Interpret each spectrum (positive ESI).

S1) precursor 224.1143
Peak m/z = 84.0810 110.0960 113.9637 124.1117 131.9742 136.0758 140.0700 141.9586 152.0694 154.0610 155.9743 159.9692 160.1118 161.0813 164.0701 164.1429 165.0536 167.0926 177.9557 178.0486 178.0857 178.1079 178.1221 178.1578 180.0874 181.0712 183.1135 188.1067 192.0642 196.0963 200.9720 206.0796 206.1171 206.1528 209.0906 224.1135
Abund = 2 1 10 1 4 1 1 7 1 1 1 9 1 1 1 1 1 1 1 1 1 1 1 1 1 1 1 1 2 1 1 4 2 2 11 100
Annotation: Tentative composition C9H14N5O2+. This spectrum alone may not be enough to confirm it. It comes off at 2.2 min.

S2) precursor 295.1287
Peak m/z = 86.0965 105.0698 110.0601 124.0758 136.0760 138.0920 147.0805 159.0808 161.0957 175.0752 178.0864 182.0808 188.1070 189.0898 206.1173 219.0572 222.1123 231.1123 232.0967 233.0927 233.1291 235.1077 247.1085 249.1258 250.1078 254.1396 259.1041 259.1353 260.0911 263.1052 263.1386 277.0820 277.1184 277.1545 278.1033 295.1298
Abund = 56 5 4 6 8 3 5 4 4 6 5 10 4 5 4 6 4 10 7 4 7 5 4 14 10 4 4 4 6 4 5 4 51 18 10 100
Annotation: C14H19N2O5+; most likely C14H18N2O5 as [M+H]+. No structure assigned. Estimated probability 0.78. It comes off at 2.9 min.
Peaks:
- 86.0965 C5H12N+
- 105.0698 C8H9+
- 110.0601 C6H8NO+
- 124.0758 C7H10NO+
- 136.0760 C8H10NO+
- 138.0920 C8H12NO+
- 147.0805 C10H11O+
- 159.0808 C11H11O+
- 161.0957 C11H13O+
- 175.0752 C11H11O2+
- 178.0864 C10H12NO2+
- 182.0808 C9H12NO3+
- 188.1070 C12H14NO+
- 206.1173 C12H16NO2+
- 222.1123 C12H16NO3+
- 231.1123 C13H15N2O2+
- 232.0967 C13H14NO3+
- 233.0927 C12H13N2O3+
- 233.1291 C13H17N2O2+
- 235.1077 C12H15N2O3+
- 247.1085 C13H15N2O3+
- 250.1078 C13H16NO4+
- 260.0911 C14H14NO4+
- 277.1184 C14H17N2O4+
- 278.1033 C14H16NO5+
- 295.1298 C14H19N2O5+ precursor

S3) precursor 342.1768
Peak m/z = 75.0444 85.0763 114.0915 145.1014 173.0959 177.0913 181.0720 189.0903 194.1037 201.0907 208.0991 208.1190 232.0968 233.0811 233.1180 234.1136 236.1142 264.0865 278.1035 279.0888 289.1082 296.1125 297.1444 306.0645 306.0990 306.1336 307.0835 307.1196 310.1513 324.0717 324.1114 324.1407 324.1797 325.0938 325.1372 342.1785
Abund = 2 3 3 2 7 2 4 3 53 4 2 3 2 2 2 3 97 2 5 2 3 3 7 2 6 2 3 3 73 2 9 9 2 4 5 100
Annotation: Precursor loses CH4O to 310.1513. Formula: undetermined. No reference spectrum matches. It comes off at 2.7 min.

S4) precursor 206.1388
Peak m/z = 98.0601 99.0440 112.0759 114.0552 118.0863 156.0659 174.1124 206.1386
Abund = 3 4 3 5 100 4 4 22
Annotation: C9H20NO4+; most likely C9H19NO4 as [M+H]+. No structure assigned. Estimated probability 0.78. It comes off at 1.1 min.
Peaks:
- 118.0863 C5H12NO2+
- 206.1386 C9H20NO4+ precursor

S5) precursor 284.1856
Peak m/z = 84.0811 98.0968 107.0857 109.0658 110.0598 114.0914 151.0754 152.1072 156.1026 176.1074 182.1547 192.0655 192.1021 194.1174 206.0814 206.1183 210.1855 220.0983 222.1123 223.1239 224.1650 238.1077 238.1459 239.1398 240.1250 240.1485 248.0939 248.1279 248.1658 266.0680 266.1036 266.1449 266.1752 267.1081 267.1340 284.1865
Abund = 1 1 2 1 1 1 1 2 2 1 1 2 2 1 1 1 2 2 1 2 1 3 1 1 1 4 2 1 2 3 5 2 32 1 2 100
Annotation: Tentative composition C15H26NO4+. Estimated probability 0.90. It comes off at 2.6 min.
Peaks:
- 107.0857 C8H11+
- 110.0598 C6H8NO+
- 152.1072 C9H14NO+
- 156.1026 C8H14NO2+
- 194.1174 C11H16NO2+
- 210.1855 C13H24NO+
- 222.1123 C12H16NO3+
- 266.1752 C15H24NO3+
- 284.1865 C15H26NO4+ precursor

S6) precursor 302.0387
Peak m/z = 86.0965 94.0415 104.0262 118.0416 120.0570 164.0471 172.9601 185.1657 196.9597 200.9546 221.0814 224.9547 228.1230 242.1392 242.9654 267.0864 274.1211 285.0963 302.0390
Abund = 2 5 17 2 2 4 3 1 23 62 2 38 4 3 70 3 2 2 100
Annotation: Tentative composition C12H17BrNO3+. Estimated probability 0.88. It comes off at 2.5 min.
Peaks:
- 104.0262 C7H4O+•
- 196.9597 C8H6BrO+
- 200.9546 C7H6BrO2+
- 224.9547 C9H6BrO2+
- 242.9654 C9H8BrO3+
- 302.0390 C12H17BrNO3+ precursor

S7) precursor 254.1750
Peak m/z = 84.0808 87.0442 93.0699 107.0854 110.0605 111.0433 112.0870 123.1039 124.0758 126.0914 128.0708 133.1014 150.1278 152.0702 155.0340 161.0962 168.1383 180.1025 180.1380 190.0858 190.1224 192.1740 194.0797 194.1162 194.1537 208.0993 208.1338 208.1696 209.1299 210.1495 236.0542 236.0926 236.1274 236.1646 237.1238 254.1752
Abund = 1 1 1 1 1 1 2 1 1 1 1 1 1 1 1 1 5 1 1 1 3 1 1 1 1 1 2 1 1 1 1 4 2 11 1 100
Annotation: Tentative composition C14H24NO3+. Estimated probability 0.89. It comes off at 2.2 min.
Peaks:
- 84.0808 C5H10N+
- 87.0442 C4H7O2+
- 93.0699 C7H9+
- 107.0854 C8H11+
- 110.0605 C6H8NO+
- 111.0433 C6H7O2+
- 124.0758 C7H10NO+
- 126.0914 C7H12NO+
- 128.0708 C6H10NO2+
- 133.1014 C10H13+
- 150.1278 C10H16N+
- 152.0702 C8H10NO2+
- 161.0962 C11H13O+
- 168.1383 C10H18NO+
- 180.1025 C10H14NO2+
- 180.1380 C11H18NO+
- 190.1224 C12H16NO+
- 192.1740 C13H22N+
- 194.1537 C12H20NO+
- 208.1338 C12H18NO2+
- 208.1696 C13H22NO+
- 210.1495 C12H20NO2+
- 236.1646 C14H22NO2+
- 254.1752 C14H24NO3+ precursor

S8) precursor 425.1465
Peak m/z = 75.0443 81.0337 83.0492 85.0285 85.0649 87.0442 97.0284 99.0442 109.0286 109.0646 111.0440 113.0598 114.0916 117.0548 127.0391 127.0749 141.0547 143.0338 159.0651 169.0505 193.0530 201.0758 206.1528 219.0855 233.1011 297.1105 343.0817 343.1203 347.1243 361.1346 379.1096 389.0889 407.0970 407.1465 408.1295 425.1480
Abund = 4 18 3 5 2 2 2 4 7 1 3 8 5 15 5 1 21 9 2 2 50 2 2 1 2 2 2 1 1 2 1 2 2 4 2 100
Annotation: Small ions: 143.0338 C6H7O4+, 141.0547 C7H9O3+, 127.0391 C6H7O3+, 117.0548 C5H9O3+, 114.0916 C6H12NO+, 113.0598 C6H9O2+, 111.0440 C6H7O2+, 109.0286 C6H5O2+, 99.0442 C5H7O2+, 85.0285 C4H5O2+, 83.0492 C5H7O+, 81.0337 C5H5O+, 75.0443 C3H7O2+. Formula: undetermined. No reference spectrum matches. It comes off at 2.7 min.

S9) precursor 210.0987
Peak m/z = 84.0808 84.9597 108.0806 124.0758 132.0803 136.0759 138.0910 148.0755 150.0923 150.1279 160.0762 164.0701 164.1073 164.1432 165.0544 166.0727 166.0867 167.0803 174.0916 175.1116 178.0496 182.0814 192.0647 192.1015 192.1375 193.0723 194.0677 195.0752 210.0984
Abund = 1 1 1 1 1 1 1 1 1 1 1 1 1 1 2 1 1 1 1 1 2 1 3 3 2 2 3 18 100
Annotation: Tentative composition C8H12N5O2+. Estimated probability 0.71. It comes off at 2.1 min.
Peaks:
- 166.0727 C6H8N5O+
- 192.0647 C8H8N4O2+•
- 193.0723 C8H9N4O2+
- 194.0677 C7H8N5O2+
- 195.0752 C7H9N5O2+•
- 210.0984 C8H12N5O2+ precursor

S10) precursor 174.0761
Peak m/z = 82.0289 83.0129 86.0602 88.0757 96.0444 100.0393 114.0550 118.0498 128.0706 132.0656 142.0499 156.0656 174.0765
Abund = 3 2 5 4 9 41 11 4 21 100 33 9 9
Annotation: C7H12NO4+; most likely C7H11NO4 as [M+H]+. No structure assigned. Estimated probability 0.90. It comes off at 1.6 min.
Peaks:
- 86.0602 C4H8NO+
- 88.0757 C4H10NO+
- 96.0444 C5H6NO+
- 100.0393 C4H6NO2+
- 114.0550 C5H8NO2+
- 128.0706 C6H10NO2+
- 132.0656 C5H10NO3+
- 142.0499 C6H8NO3+
- 156.0656 C7H10NO3+
- 174.0765 C7H12NO4+ precursor

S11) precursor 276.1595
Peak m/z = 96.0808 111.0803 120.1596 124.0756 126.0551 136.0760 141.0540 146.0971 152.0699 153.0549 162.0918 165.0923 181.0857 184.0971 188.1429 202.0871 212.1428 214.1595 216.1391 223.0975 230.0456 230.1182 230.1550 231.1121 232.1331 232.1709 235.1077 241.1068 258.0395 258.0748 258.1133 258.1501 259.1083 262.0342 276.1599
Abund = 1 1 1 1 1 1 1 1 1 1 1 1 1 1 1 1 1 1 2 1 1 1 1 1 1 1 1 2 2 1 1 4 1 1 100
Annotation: Composition C16H22NO3+; not identified further. Estimated probability 0.97. It comes off at 3.1 min.
Peaks:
- 96.0808 C6H10N+
- 111.0803 C7H11O+
- 124.0756 C7H10NO+
- 126.0551 C6H8NO2+
- 136.0760 C8H10NO+
- 141.0540 C7H9O3+
- 146.0971 C10H12N+
- 152.0699 C8H10NO2+
- 153.0549 C8H9O3+
- 162.0918 C10H12NO+
- 181.0857 C10H13O3+
- 184.0971 C9H14NO3+
- 188.1429 C13H18N+
- 202.0871 C12H12NO2+
- 212.1428 C15H18N+
- 214.1595 C15H20N+
- 216.1391 C14H18NO+
- 230.1182 C14H16NO2+
- 230.1550 C15H20NO+
- 232.1331 C14H18NO2+
- 276.1599 C16H22NO3+ precursor
Chance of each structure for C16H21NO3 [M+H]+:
- Annotine, CC12CC34C5CCCN3CC=CC4(O)C1CC5OC2=O (0.19)
- O=C1CC2=C(CCCN3CCC4=CCC(O)CC423)CO1 (0.11)
- CCCC12C3CCCN1C=CC(=O)C2C1CC3OC1=O (0.07)
- Annotinine, CC1CC23C4CCCN2CC2OC2C13C1CC4OC1=O (0.06)
- none of these (0.57)

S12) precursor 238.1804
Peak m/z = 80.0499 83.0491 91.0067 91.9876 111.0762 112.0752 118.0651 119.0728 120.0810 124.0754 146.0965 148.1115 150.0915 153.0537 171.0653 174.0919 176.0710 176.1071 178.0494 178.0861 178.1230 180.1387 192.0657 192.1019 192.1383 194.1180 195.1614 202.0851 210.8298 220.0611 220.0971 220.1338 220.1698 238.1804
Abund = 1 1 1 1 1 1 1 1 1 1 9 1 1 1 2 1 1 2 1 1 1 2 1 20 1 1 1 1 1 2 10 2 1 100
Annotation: Tentative composition C14H24NO2+. It comes off at 2.0 min.

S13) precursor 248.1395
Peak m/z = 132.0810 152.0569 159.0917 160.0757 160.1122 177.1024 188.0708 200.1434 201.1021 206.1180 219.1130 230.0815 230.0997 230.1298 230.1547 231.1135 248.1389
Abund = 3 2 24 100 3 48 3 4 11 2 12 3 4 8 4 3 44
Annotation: [M+H]+ of C13H17N3O2; best candidate, uncertain: 3-amino-N-[2-(5-hydroxy-1H-indol-3-yl)ethyl]propanamide, NCCC(=O)NCCc1c[nH]c2ccc(O)cc12. Estimated probability 0.68. It comes off at 2.8 min.
Peaks:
- 159.0917 C10H11N2+
- 160.0757 C10H10NO+
- 177.1024 C10H13N2O+
- 201.1021 C12H13N2O+
- 219.1130 C12H15N2O2+
- 230.1298 C13H16N3O+
- 248.1389 C13H18N3O2+ precursor
Chance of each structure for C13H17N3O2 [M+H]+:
- 3-amino-N-[2-(5-hydroxy-1H-indol-3-yl)ethyl]propanamide, NCCC(=O)NCCc1c[nH]c2ccc(O)cc12 (0.68)
- none of these (0.32)

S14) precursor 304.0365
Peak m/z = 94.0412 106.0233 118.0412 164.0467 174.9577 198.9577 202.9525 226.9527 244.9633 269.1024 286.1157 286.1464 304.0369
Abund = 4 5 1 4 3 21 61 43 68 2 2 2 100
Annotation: Likely inorganic or metal-containing ion. Estimated probability 0.80. It comes off at 2.5 min.

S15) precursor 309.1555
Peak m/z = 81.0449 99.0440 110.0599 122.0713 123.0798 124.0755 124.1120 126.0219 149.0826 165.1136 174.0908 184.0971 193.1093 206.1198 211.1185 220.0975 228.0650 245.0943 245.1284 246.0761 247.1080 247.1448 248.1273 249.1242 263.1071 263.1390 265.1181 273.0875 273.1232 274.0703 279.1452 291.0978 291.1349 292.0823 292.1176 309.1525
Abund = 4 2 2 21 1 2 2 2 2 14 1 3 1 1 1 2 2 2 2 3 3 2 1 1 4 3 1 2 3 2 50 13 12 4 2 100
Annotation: Precursor loses CH2O to 279.1452. Small ions: 165.1136 C8H13N4+, 122.0713 C6H8N3+, 81.0449 C4H5N2+. Tentative formulas, best first: C14H21N4O4+, score 0.27. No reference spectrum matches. It comes off at 2.2 min.

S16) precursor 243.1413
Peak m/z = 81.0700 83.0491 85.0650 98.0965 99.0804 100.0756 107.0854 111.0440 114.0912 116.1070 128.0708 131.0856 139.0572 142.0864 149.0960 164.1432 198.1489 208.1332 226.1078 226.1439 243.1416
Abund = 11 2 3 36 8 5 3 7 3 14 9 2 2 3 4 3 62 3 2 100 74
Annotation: Small ions: 116.1070 C6H14NO+, 111.0440 C6H7O2+, 100.0756 C5H10NO+, 99.0804 C6H11O+, 81.0700 C6H9+. Formula: undetermined. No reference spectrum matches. It comes off at 3.0 min.

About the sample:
Source given for the study: environmental samples
Mass spectrometer: Q Exactive
Sample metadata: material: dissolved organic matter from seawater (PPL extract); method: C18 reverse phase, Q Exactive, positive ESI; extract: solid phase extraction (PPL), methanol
Data set: Lab ETNP 2017 and 2018
Keywords: DOM, marine metabolomes
